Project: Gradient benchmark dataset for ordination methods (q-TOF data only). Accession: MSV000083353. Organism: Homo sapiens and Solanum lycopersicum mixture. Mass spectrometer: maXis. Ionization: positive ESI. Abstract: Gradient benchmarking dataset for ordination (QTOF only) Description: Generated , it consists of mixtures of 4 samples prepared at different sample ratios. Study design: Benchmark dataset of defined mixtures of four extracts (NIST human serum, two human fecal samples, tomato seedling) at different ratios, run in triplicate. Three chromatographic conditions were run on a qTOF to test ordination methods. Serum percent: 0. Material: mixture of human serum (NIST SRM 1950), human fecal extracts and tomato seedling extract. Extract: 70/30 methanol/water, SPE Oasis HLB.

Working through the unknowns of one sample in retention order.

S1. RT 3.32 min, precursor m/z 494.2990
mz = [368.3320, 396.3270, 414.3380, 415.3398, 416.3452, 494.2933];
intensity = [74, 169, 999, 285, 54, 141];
ann = ["C26H42N+ loss of CH2O5S", "C27H42NO+ loss of H2O4S", "C27H44NO2+ loss of SO3", "", "", "C27H44NO5S+ (precursor)"]
ID: Likely formula C27H43NO5S ([M+H]+, ion C27H44NO5S+).

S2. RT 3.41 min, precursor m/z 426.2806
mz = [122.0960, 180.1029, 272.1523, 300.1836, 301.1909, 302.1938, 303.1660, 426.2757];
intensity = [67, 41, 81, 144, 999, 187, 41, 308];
ann = ["C8H12N+", "C10H14NO2+", "", "", "C18H25N2O2+ loss of C7H11NO", "", "", "C25H36N3O3+ (precursor)"]
ID: Tentative composition C25H36N3O3+.

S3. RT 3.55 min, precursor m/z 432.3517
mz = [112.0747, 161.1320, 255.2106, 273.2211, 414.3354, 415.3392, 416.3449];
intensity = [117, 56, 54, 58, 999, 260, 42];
ann = ["C6H10NO+", "C12H17+", "C19H27+ loss of C8H19NO3", "C19H29O+ loss of C8H17NO2", "C27H44NO2+ loss of H2O", "", ""]
ID: Tentatively CC1CNC2C(C)C3C(CC4C5CCC6CC(O)CCC6(C)C5CCC43C)OC2(O)C1 or a related isomer (C27H45NO3, [M+H]+). Likely class: Steroids and steroid derivatives.
Chance of each structure for C27H45NO3 [M+H]+: CC1CNC2C(C)C3C(CC4C5CCC6CC(O)CCC6(C)C5CCC43C)OC2(O)C1 (0.24); CC1CNC2(CC1O)OC1CC3C4CCC5CC(O)CCC5(C)C4CCC3(C)C1C2C (0.06); Peimine, CC1CCC2N(C1)CC1C3CC4C(CC(O)C5CC(O)CCC54C)C3CCC1C2(C)O (0.03); something else (0.67)

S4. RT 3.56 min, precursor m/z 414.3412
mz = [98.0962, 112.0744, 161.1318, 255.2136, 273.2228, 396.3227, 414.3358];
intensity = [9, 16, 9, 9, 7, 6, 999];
ann = ["C6H12N+", "C6H10NO+", "C12H17+", "C19H27+ loss of C8H17NO2", "C19H29O+ loss of C8H15NO", "C27H42NO+ loss of H2O", "C27H44NO2+ (precursor)"]
ID: Tentative composition C27H44NO2+. A better scan would help confirm this.
Chance of each structure for C27H43NO2 [M+H]+: Rubijervine, CC1CCC2C(C)C3C(CC4C5CC=C6CC(O)CCC6(C)C5CC(O)C43C)N2C1 (0.16); Solasodine, CC1CCC2(NC1)OC1CC3C4CC=C5CC(O)CCC5(C)C4CCC3(C)C1C2C (0.05); CC(CC1CCN(C)C1=O)C1CCC2C3CC=C4CC(O)CCC4(C)C3CCC12C (0.05); something else (0.74)

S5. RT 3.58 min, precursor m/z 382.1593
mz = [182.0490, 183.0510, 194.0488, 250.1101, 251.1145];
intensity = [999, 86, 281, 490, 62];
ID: Likely CSc1nc(NCC=C(C)C)c2ncn(C3OC(CO)C(O)C3O)c2n1 (C16H23N5O4S, [M+H]+).
Chance of each structure for C16H23N5O4S [M+H]+: CSc1nc(NCC=C(C)C)c2ncn(C3OC(CO)C(O)C3O)c2n1 (0.74); something else (0.26)

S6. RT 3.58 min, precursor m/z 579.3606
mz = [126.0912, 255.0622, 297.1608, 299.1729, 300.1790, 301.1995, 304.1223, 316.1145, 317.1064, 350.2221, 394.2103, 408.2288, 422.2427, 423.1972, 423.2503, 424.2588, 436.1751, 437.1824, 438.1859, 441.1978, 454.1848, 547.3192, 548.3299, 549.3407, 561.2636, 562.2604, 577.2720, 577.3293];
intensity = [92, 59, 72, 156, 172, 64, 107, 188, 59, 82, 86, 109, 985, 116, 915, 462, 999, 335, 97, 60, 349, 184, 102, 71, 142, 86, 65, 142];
ann = ["C7H12NO+", "C15H11O4+", "", "", "C15H26NO5+", "", "", "", "", "C22H28N3O+", "C23H28N3O3+ loss of C10H19NO2", "C24H30N3O3+ loss of C9H17NO2", "", "", "C27H35O4+ loss of C6H12N4O", "", "", "C23H25N4O5+ loss of C10H22", "", "", "", "", "", "C32H45N4O4+ loss of CH2O", "", "", "", ""]
ID: Tentative composition C33H47N4O5+.

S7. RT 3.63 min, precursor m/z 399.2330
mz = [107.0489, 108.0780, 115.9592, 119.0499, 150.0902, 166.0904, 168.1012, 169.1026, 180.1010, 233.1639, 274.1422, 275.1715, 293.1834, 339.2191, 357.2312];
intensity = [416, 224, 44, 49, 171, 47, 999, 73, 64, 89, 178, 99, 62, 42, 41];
ann = ["C7H7O+", "", "", "C8H7O+", "C9H12NO+", "", "C9H14NO2+", "", "C10H14NO2+", "C14H21N2O+ loss of C9H10O3", "C16H20NO3+ loss of C7H11NO", "", "C16H25N2O3+ loss of C7H6O", "", ""]
ID: Likely formula C23H30N2O4 ([M+H]+, ion C23H31N2O4+).

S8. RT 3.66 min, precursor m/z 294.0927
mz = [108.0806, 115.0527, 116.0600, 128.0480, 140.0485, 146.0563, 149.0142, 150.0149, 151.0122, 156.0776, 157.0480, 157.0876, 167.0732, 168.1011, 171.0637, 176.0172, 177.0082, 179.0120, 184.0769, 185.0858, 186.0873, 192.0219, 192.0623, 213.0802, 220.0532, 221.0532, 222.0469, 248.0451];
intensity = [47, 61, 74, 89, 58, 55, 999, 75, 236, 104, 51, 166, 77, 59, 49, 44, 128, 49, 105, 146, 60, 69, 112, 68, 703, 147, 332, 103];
ann = ["C7H10N+ loss of C8H7ClO3", "C9H7+ loss of C6H10ClNO3", "", "C9H6N+ loss of C6H11ClO3", "", "", "C9H6Cl+ loss of C6H11NO3", "", "", "", "", "C8H13O3+ loss of C7H4ClN", "", "C9H14NO2+ loss of C6H3ClO", "", "", "C10H6ClO+ loss of C5H11NO2", "", "C12H10NO+ loss of C3H7ClO2", "", "", "C10H7ClNO+ loss of C5H10O2", "", "", "C12H11ClNO+ loss of C3H6O2", "", "", "C13H11ClNO2+ loss of C2H6O"]
ID: Tentative composition C15H17ClNO3+.

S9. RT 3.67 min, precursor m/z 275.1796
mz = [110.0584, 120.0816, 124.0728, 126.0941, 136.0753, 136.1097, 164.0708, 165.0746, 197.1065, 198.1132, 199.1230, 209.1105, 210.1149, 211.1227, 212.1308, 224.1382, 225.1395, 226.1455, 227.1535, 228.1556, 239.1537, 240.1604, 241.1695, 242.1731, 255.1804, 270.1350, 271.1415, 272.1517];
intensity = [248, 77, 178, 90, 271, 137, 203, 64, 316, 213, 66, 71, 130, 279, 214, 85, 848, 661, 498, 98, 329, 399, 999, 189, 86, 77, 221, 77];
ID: Likely calcium adduct ion: CaC13H28N2Na+.

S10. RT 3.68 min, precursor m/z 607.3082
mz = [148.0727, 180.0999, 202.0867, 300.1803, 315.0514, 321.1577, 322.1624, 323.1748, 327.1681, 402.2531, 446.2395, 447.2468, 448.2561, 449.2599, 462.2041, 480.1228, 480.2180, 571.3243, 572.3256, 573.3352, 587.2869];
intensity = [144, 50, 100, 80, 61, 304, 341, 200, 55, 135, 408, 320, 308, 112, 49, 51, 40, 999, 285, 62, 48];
ann = ["C4H10N3O3+", "", "C12H12NO2+", "C15H26NO5+", "", "", "", "", "", "", "", "", "C27H34N3O3+ loss of C6H9NO4", "", "", "", "", "", "", "", ""]
ID: Tentative composition C33H43N4O7+. A better scan would help confirm this.

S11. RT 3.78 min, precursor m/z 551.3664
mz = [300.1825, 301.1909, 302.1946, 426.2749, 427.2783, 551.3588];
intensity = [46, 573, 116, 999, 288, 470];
ann = ["", "C18H25N2O2+", "", "", "", "C32H47N4O4+ (precursor)"]
ID: Tentative composition C32H47N4O4+.

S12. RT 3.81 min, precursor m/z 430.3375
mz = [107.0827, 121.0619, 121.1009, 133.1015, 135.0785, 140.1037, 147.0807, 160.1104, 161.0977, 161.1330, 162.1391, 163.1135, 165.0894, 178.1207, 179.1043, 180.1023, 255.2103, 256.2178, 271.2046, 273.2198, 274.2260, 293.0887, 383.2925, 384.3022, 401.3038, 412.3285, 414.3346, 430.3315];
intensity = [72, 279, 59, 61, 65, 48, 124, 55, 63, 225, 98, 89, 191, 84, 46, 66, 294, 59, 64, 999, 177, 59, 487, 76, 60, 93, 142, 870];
ann = ["", "", "C9H13+", "C10H13+", "C9H11O+", "", "C10H11O+", "C11H14N+", "C11H13O+", "C12H17+", "", "C11H15O+", "C10H13O2+", "C11H16NO+", "", "C10H14NO2+", "C19H27+ loss of C8H17NO3", "", "C19H27O+ loss of C8H17NO2", "C19H29O+ loss of C8H15NO2", "", "", "C26H39O2+ loss of CH5NO", "", "C26H41O3+ loss of CH3N", "", "", "C27H44NO3+ (precursor)"]
ID: Tentative composition C27H44NO3+.

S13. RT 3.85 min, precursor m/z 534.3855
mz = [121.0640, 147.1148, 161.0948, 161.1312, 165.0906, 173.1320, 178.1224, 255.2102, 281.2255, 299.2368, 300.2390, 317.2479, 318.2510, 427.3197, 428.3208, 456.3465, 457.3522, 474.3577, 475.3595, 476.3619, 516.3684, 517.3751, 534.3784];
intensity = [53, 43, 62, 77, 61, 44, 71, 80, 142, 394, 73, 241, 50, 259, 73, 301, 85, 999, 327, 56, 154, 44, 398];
ann = ["C8H9O+", "", "C11H13O+", "C12H17+", "C10H13O2+", "C13H17+", "C11H16NO+", "C19H27+", "C21H29+", "C21H31O+", "", "C21H33O2+", "", "C28H43O3+ loss of C3H9NO3", "", "C29H46NO3+ loss of C2H6O3", "", "C29H48NO4+ loss of C2H4O2", "", "", "C31H50NO5+ loss of H2O", "", "C31H52NO6+ (precursor)"]
ID: Likely formula C31H51NO6 ([M+H]+, ion C31H52NO6+).

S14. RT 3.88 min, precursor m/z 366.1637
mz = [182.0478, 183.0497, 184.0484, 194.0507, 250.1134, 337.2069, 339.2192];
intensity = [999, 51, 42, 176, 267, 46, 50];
ann = ["", "", "", "", "C11H16N5S+ loss of C5H8O3", "", ""]
ID: Tentative composition C16H24N5O3S+. A better scan would help confirm this.

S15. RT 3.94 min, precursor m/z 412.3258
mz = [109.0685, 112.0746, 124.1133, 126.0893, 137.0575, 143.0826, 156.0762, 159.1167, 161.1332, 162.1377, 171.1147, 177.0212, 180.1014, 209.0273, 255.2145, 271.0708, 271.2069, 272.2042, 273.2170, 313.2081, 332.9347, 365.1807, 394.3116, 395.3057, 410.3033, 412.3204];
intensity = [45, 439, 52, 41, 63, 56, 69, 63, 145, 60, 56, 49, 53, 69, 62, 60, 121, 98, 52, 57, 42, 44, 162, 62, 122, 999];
ann = ["", "C6H10NO+", "C8H14N+", "", "", "", "", "C12H15+", "C12H17+", "", "C13H15+", "", "C10H14NO2+", "", "", "", "C19H27O+ loss of C8H15NO", "", "", "", "", "", "C27H40NO+ loss of H2O", "", "", "C27H42NO2+ (precursor)"]
ID: Tentative composition C27H42NO2+. A better scan would help confirm this.

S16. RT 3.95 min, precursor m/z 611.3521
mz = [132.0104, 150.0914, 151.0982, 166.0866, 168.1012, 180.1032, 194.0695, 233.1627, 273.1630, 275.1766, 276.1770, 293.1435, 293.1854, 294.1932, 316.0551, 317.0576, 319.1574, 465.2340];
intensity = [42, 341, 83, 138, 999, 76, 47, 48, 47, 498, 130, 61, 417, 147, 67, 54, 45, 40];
ann = ["", "C9H12NO+", "", "C9H12NO2+", "C9H14NO2+", "C10H14NO2+", "C12H8N3+", "", "C21H21+", "", "", "C10H21N4O6+", "C16H25N2O3+", "", "C14H10N3O6+", "", "", ""]
ID: Likely formula C33H46N4O7 ([M+H]+, ion C33H47N4O7+).

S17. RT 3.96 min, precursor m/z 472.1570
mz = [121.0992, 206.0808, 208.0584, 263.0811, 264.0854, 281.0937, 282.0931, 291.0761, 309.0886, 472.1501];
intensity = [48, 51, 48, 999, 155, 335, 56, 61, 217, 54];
ann = ["C9H13+", "C11H12NO3+", "", "C16H11N2O2+", "", "", "C20H12NO+ loss of C6H10N2O5", "C17H11N2O3+ loss of C9H11NO3", "", "C26H22N3O6+ (precursor)"]
ID: Likely formula C26H21N3O6 ([M+H]+, ion C26H22N3O6+).
Chance of each structure for C26H21N3O6 [M+H]+: O=C(NC(Cc1ccc(O)cc1)C(=O)O)c1cc2c([nH]c3ccccc32)c(-c2ccc(CO)o2)n1 (in silico) (0.21); something else (0.79)

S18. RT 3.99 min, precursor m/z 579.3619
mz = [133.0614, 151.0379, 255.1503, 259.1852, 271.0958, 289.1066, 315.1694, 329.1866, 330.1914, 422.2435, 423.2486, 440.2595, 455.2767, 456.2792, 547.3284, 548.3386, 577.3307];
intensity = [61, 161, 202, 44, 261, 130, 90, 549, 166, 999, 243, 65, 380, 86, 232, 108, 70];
ann = ["C4H9N2O3+", "C8H7O3+", "C16H19N2O+", "", "", "", "", "", "", "", "", "C30H34NO2+ loss of C3H13N3O3", "C28H39O5+ loss of C5H8N4", "", "C32H43N4O4+ loss of CH4O", "", ""]
ID: Tentative composition C33H47N4O5+.

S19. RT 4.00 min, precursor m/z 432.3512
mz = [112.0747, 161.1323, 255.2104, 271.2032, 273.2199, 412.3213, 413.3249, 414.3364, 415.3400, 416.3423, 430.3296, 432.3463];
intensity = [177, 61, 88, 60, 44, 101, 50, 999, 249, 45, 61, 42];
ann = ["C6H10NO+", "C12H17+", "C19H27+ loss of C8H19NO3", "C19H27O+ loss of C8H19NO2", "C19H29O+ loss of C8H17NO2", "", "", "C27H44NO2+ loss of H2O", "", "", "", "C27H46NO3+ (precursor)"]
ID: Tentatively CC1CNC2(CC1O)OC1CC3C4CCC5CC(O)CCC5(C)C4CCC3(C)C1C2C or a related isomer (C27H45NO3, [M+H]+).
Chance of each structure for C27H45NO3 [M+H]+: CC1CNC2C(C)C3C(CC4C5CCC6CC(O)CCC6(C)C5CCC43C)OC2(O)C1 (0.11); CC1CNC2(CC1O)OC1CC3C4CCC5CC(O)CCC5(C)C4CCC3(C)C1C2C (0.06); Peimine, CC1CCC2N(C1)CC1C3CC4C(CC(O)C5CC(O)CCC54C)C3CCC1C2(C)O (0.04); something else (0.79)
